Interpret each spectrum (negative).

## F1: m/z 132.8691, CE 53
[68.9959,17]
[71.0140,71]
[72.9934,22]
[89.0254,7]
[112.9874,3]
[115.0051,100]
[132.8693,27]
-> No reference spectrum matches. No confident formula. The spectrum may be mixed. tR 15.4 min.

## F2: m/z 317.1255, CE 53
[74.8845,70]
[91.9910,92]
[108.0583,100] C7H8O-•
[113.9942,69]
[153.0796,79] C8H11NO2-•
-> [M-H]- of C15H18N4O4; a weak lead is histidyltyrosine, NC(Cc1cnc[nH]1)C(=O)NC(Cc1ccc(O)cc1)C(=O)O or something close to it. (p = 0.55). tR 15.4 min.
Candidates for C15H18N4O4 [M-H]-, with the chance of each: 55% histidyltyrosine, NC(Cc1cnc[nH]1)C(=O)NC(Cc1ccc(O)cc1)C(=O)O | 45% something else

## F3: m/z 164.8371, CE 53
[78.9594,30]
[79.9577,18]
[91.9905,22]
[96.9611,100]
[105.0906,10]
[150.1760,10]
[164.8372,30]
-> Likely inorganic or metal-containing ion. (p = 0.80). tR 15.4 min.

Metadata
Mass spectrometer: Thermo Q Exactive Orbitrap
Preparation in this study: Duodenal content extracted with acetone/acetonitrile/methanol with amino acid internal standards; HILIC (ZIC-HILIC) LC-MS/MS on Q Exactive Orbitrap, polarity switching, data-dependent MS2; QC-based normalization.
Run type: pooled QC
Run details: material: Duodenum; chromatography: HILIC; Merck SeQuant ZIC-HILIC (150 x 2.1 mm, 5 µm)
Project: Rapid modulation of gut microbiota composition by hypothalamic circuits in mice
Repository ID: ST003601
